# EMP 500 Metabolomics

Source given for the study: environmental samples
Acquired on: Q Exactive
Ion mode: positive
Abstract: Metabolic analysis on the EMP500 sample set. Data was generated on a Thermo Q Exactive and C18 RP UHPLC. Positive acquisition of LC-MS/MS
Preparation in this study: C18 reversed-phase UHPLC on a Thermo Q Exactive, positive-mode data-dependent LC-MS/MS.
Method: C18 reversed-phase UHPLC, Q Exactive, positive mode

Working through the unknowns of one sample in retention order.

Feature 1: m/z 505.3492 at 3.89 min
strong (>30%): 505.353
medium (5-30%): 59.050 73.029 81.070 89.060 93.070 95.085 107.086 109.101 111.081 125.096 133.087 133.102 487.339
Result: Losses from the precursor: H2O to 487.339. By mass alone: 133.102 C10H13+, 133.087 C6H13O3+, 125.096 C8H13O+, 111.081 C7H11O+, 109.101 C8H13+, 107.086 C8H11+, 95.085 C7H11+, 93.070 C7H9+, 89.060 C4H9O2+, 81.070 C6H9+, 73.029 C3H5O2+, 59.050 C3H7O+. Possible markers: 133.087 (polyethylene glycol unit), 89.060 (polyethylene glycol unit). Ranked ion formulas (unconfirmed): C25H49N2O8+ 0.31; C28H50NaO6+ 0.12. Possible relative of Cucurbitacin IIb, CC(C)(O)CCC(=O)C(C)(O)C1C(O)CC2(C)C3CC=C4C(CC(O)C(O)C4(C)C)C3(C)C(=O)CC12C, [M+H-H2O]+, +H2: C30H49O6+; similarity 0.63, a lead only.

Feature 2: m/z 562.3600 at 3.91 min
strong (>30%): 67.055 [C5H7+] 83.086 [C6H11+] 95.086 [C7H11+] 97.101 [C7H13+] 109.101 [C8H13+] 125.096 [C8H13O+] 175.097 [C8H15O4+] 189.112 [C9H17O4+] 213.112 [C11H17O4+] 227.128 [C12H19O4+] 355.212 [C19H31O6+] 369.227 [C20H33O6+ (C8H19NO4 lost)] 385.223 [C20H33O7+ (C8H19NO3 lost)] 527.322 [C28H47O9+ (H2O + NH3 lost)]
Result: Ion formula probably C28H52NO10+.

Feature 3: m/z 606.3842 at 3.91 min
strong (>30%): 97.101 [C7H13+] 125.096 [C8H13O+] 139.112 [C9H15O+] 189.112 [C9H17O4+] 203.128 [C10H19O4+] 227.128 [C12H19O4+] 241.143 [C13H21O4+] 245.138 [C12H21O5+] 383.243 [C21H35O6+] 387.238 [C20H35O7+] 401.254 [C21H37O7+] 429.248 [C22H37O8+ (C8H19NO3 lost)]
medium (5-30%): 107.086 [C8H11+] 121.101 [C9H13+]
Result: Ion formula probably C30H56NO11+.

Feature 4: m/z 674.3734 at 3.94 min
strong (>30%): 97.101 [C7H13+] 125.096 [C8H13O+] 189.112 [C9H17O4+] 227.128 [C12H19O4+]
medium (5-30%): 55.055 [C4H7+] 59.050 [C3H7O+] 67.055 [C5H7+] 107.085 [C8H11+] 133.101 [C10H13+] 153.091 [C9H13O2+] 171.102 [C9H15O3+] 397.223 [C21H33O7+] 415.233 [C21H35O8+] 469.243 [C24H37O9+]
Result: Ion formula probably C33H56NO13+. Another ion of the same compound would help confirm this.

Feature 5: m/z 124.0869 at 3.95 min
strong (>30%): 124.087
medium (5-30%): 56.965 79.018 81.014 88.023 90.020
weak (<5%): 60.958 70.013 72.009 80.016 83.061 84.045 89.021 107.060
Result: Ion formula probably C6H10N3+.

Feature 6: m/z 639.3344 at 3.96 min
strong (>30%): 125.096 [C8H13O+] 211.094 [C9H16NaO4+] 227.128 [C12H19O4+] 451.230 [C22H36NaO8+ (C9H16O4 lost)] 639.334 [precursor]
medium (5-30%): 93.070 [C7H9+] 97.101 [C7H13+] 107.086 [C8H11+] 121.101 [C9H13+] 123.080 [C8H11O+] 139.112 [C9H15O+] 189.112 [C9H17O4+] 225.110 [C10H18NaO4+] 437.215
Result: Ion formula probably C31H52NaO12+.

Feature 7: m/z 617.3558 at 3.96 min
strong (>30%): 97.101 [C7H13+] 125.096 [C8H13O+] 139.112 [C9H15O+] 189.112 [C9H17O4+] 227.128 [C12H19O4+] 241.143 [C13H21O4+] 411.238 [C22H35O7+] 429.248 [C22H37O8+ (C9H16O4 lost)]
medium (5-30%): 81.070 [C6H9+] 107.086 [C8H11+] 121.101 [C9H13+] 153.091 [C9H13O2+] 203.128 [C10H19O4+] 415.233 [C21H35O8+]
Result: Ion formula probably C31H53O12+.

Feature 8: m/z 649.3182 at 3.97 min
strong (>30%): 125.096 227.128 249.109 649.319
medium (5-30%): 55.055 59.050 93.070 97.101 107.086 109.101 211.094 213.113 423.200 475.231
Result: By mass alone: 125.096 C8H13O+, 109.101 C8H13+, 107.086 C8H11+, 97.101 C7H13+, 93.070 C7H9+, 59.050 C3H7O+, 55.055 C4H7+. Ranked ion formulas (unconfirmed): C32H50NaO12+ 0.20.

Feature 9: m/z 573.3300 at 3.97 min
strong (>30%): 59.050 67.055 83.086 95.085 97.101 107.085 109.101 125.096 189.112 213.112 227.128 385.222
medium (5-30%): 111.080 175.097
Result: By mass alone: 125.096 C8H13O+, 111.080 C7H11O+, 109.101 C8H13+, 107.085 C8H11+, 97.101 C7H13+, 95.085 C7H11+, 83.086 C6H11+, 67.055 C5H7+, 59.050 C3H7O+. Ranked ion formulas (unconfirmed): C26H53O11S+ 0.32.

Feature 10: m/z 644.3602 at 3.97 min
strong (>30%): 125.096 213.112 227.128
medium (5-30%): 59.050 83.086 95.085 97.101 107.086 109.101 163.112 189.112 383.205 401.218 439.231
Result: By mass alone: 163.112 C11H15O+, 125.096 C8H13O+, 109.101 C8H13+, 107.086 C8H11+, 97.101 C7H13+, 95.085 C7H11+, 83.086 C6H11+, 59.050 C3H7O+. Ranked ion formulas (unconfirmed): C36H54NO7S+ 0.33.

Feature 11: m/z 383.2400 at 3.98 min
strong (>30%): 193.122 [C12H17O2+ (C9H18O4 lost)]
medium (5-30%): 71.086 [C5H11+] 81.070 [C6H9+] 96.081 99.080 [C6H11O+] 109.101 [C8H13+] 139.112 [C9H15O+] 149.060 [C9H9O2+] 180.138 194.126 194.154 228.159 242.175 383.240 [precursor]
Result: C21H35O6+; most likely C21H34O6 as [M+H]+. No structure assigned.

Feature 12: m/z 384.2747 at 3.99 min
strong (>30%): 139.112 [C9H15O+] 149.060 [C9H9O2+] 180.138 [C11H18NO+] 193.122 [C12H17O2+ (C9H21NO3 lost)] 194.154 [C12H20NO+ (C9H18O4 lost)] 228.159 [C12H22NO3+ (C9H16O2 lost)] 242.175 [C13H24NO3+ (C8H14O2 lost)] 384.276 [precursor]
medium (5-30%): 68.050 71.086 [C5H11+] 96.081 104.071 156.138 [C9H18NO+] 194.126
Result: Ion formula probably C21H38NO5+.

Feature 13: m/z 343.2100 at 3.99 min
strong (>30%): 55.055 [C4H7+] 57.070 [C4H9+] 67.055 [C5H7+] 81.070 [C6H9+] 89.060 [C4H9O2+] 95.086 [C7H11+] 97.101 [C7H13+] 107.086 [C8H11+] 109.101 [C8H13+] 125.096 [C8H13O+] 127.112 [C8H15O+] 133.101 [C10H13+] 163.112 [C11H15O+ (C7H16O5 lost)] 227.128 [C12H19O4+ (C6H12O2 lost)]
Result: C18H31O6+; most likely C18H30O6 as [M+H]+. No structure assigned.

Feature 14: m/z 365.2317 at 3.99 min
strong (>30%): 193.122 [C12H17O2+ (C9H16O3 lost)] 365.231 [precursor]
medium (5-30%): 71.086 [C5H11+] 95.086 [C7H11+] 99.044 [C5H7O2+] 99.081 [C6H11O+] 109.101 [C8H13+] 139.112 [C9H15O+] 149.060 [C9H9O2+] 165.091 [C10H13O2+] 211.094 237.110 249.110 291.195 [C18H27O3+ (C3H6O2 lost)]
Result: Composition C21H33O5+; not identified further. A better scan would help confirm this.

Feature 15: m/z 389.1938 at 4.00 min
strong (>30%): 93.070 [C7H9+] 389.191 [precursor]
medium (5-30%): 57.070 [C4H9+] 59.050 [C3H7O+] 81.070 [C6H9+] 89.060 [C4H9O2+] 91.054 [C7H7+] 95.085 [C7H11+] 107.085 [C8H11+] 111.080 [C7H11O+] 125.096 [C8H13O+] 133.086 [C6H13O3+] 201.148 [C11H21O3+ (C9H9NaO3 lost)] 371.227
Result: C20H30NaO6+; most likely C20H30O6 as [M+Na]+. No structure assigned.

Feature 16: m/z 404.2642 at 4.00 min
strong (>30%): 57.070 [C4H9+] 123.080 [C8H11O+] 149.060 [C9H9O2+] 201.148 [C11H21O3+] 243.122 [C12H19O5+ (C8H19NO2 lost)] 369.227 [C20H33O6+ (H2O + NH3 lost)]
medium (5-30%): 81.070 [C6H9+] 95.085 [C7H11+] 109.101 [C8H13+] 127.112 [C8H15O+] 141.091 [C8H13O2+] 151.075 [C9H11O2+] 169.086 [C9H13O3+] 187.096 [C9H15O4+]
Result: C20H38NO7+; most likely C20H34O7 as [M+NH4]+. No structure assigned. A better scan would help confirm this.

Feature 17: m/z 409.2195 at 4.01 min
strong (>30%): 149.060 [C9H9O2+] 409.218 [precursor]
medium (5-30%): 81.070 [C6H9+] 93.070 [C7H9+] 95.085 [C7H11+] 99.044 [C5H7O2+] 101.071 107.086 [C8H11+] 109.101 [C8H13+] 121.101 [C9H13+] 123.080 [C8H11O+] 125.096 [C8H13O+] 127.112 [C8H15O+] 135.080 [C9H11O+]
Result: Ion formula probably C20H34NaO7+. Another ion of the same compound would help confirm this.

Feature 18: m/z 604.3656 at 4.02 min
strong (>30%): 97.101 [C7H13+] 125.096 [C8H13O+] 189.112 [C9H17O4+] 227.128 [C12H19O4+] 399.238 [C21H35O7+]
medium (5-30%): 59.050 [C3H7O+] 67.054 [C5H7+] 81.070 [C6H9+] 107.085 [C8H11+] 109.101 [C8H13+] 153.091 [C9H13O2+] 245.137 [C12H21O5+] 397.223 [C21H33O7+] 415.233 [C21H35O8+ (C9H19NO3 lost)]
Result: Ion formula probably C30H54NO11+.

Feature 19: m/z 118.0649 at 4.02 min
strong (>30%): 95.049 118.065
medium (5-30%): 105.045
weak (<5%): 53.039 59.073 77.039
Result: Ion formula probably C8H8N+.

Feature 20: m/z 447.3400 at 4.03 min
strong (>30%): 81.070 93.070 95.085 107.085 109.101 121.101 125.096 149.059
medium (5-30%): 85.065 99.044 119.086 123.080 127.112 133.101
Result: By mass alone: 133.101 C10H13+, 127.112 C8H15O+, 121.101 C9H13+, 119.086 C9H11+, 109.101 C8H13+, 107.085 C8H11+, 99.044 C5H7O2+, 95.085 C7H11+, 93.070 C7H9+, 85.065 C5H9O+, 81.070 C6H9+.

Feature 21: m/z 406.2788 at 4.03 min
strong (>30%): 125.096 [C8H13O+] 189.112 [C9H17O4+] 201.148 [C11H21O3+] 227.128 245.138 [C12H21O5+ (C8H19NO2 lost)]
medium (5-30%): 57.070 [C4H9+] 97.101 [C7H13+] 105.034 [C7H5O+] 107.085 [C8H11+] 109.101 [C8H13+] 127.112 [C8H15O+] 149.060 [C9H9O2+] 171.102 [C9H15O3+] 371.243 [C20H35O6+ (H2O + NH3 lost)]
Result: Ion formula probably C20H40NO7+.

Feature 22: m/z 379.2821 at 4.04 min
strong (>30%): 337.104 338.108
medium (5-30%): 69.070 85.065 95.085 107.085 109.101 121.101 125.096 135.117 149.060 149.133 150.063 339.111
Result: Ion formula probably C23H39O4+. A better scan would help confirm this. Some main peaks are unassigned, so the spectrum may be mixed.

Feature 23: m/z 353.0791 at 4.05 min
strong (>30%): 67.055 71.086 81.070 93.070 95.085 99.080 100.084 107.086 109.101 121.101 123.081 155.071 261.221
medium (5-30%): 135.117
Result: By mass alone: 155.071 C8H11O3+, 135.117 C10H15+, 123.081 C8H11O+, 121.101 C9H13+, 109.101 C8H13+, 107.086 C8H11+, 99.080 C6H11O+, 95.085 C7H11+, 93.070 C7H9+, 81.070 C6H9+, 71.086 C5H11+, 67.055 C5H7+. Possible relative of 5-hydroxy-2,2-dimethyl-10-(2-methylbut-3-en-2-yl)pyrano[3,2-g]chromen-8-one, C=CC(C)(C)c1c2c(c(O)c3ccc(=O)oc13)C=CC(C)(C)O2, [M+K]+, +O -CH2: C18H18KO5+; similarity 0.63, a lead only.

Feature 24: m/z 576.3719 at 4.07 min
strong (>30%): 67.055 [C5H7+] 97.101 [C7H13+] 109.101 [C8H13+] 125.096 [C8H13O+] 189.112 [C9H17O4+] 227.128 [C12H19O4+] 369.227 [C20H33O6+] 399.238 [C21H35O7+ (C8H19NO3 lost)]
medium (5-30%): 55.055 [C4H7+] 107.085 [C8H11+] 245.138 [C12H21O5+] 371.242 [C20H35O6+] 387.239 [C20H35O7+ (C9H19NO3 lost)] 541.338 [C29H49O9+ (H2O + NH3 lost)]
Result: Ion formula probably C29H54NO10+.

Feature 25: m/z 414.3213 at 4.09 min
strong (>30%): 89.060 95.085 [C7H11+] 97.101 [C7H13+] 107.085 [C8H11+] 109.101 [C8H13+] 121.101 [C9H13+] 125.096 [C8H13O+] 133.065 [C9H9O+] 133.086 149.132 [C11H17+] 361.274 [C23H37O3+ (2 H2O + NH3 lost)]
medium (5-30%): 81.070 [C6H9+] 85.065 [C5H9O+] 119.086 [C9H11+]
Result: Ion formula probably C23H44NO5+.

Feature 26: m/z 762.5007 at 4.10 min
strong (>30%): 97.101 [C7H13+] 125.096 [C8H13O+] 189.112 [C9H17O4+] 227.128 [C12H19O4+]
medium (5-30%): 67.055 [C5H7+] 83.086 [C6H11+] 107.085 [C8H11+] 109.101 [C8H13+] 171.102 [C9H15O3+] 245.138 [C12H21O5+] 277.216 [C18H29O2+] 397.222 [C21H33O7+] 399.238 [C21H35O7+] 415.233 [C21H35O8+]
Result: C39H72NO13+; most likely C39H68O13 as [M+NH4]+. No structure assigned.

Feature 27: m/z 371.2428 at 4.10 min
strong (>30%): 57.070 [C4H9+] 89.060 [C4H9O2+] 93.070 [C7H9+] 97.101 [C7H13+] 125.096 [C8H13O+] 127.112 [C8H15O+] 189.112 [C9H17O4+ (C11H18O2 lost)] 371.243 [precursor]
medium (5-30%): 55.055 [C4H7+] 83.086 [C6H11+] 107.085 [C8H11+] 109.101 [C8H13+] 133.086 [C6H13O3+] 227.128 [C12H19O4+ (C8H16O2 lost)]
Result: Ion formula probably C20H35O6+.

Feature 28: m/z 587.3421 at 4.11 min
strong (>30%): 97.101 [C7H13+] 109.101 [C8H13+] 125.096 [C8H13O+] 189.112 [C9H17O4+] 227.128 [C12H19O4+] 399.238 [C21H35O7+ (C9H16O4 lost)]
medium (5-30%): 55.055 [C4H7+] 59.050 [C3H7O+] 67.055 [C5H7+] 83.086 [C6H11+] 107.085 [C8H11+] 171.102 [C9H15O3+] 397.222 [C21H33O7+ (C9H18O4 lost)] 415.232 [C21H35O8+ (C9H16O3 lost)]
Result: Ion formula probably C30H51O11+.

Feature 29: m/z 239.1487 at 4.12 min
strong (>30%): 89.060 [C4H9O2+ (C6H14O4 lost)] 133.086 [C6H13O3+ (C4H10O3 lost)]
medium (5-30%): 67.055 [C5H7+ (C5H16O6 lost)] 69.070 [C5H9+ (C5H14O6 lost)] 73.029 [C3H5O2+ (C7H18O4 lost)] 81.070 [C6H9+ (C4H14O6 lost)] 95.086 [C7H11+ (C3H12O6 lost)] 97.101 [C7H13+ (C3H10O6 lost)] 105.033 [C7H5O+ (C3H18O5 lost)] 109.101 [C8H13+ (C2H10O6 lost)] 195.123 [C8H19O5+ (C2H4O lost)] 203.180 211.205 221.190
Result: Tentatively pentaethylene glycol, OCCOCCOCCOCCOCCO (C10H22O6, [M+H]+). Likely class: Organooxygen compounds.
Candidates for C10H22O6 [M+H]+, with the chance of each: pentaethylene glycol, OCCOCCOCCOCCOCCO: 0.62; none of these: 0.38
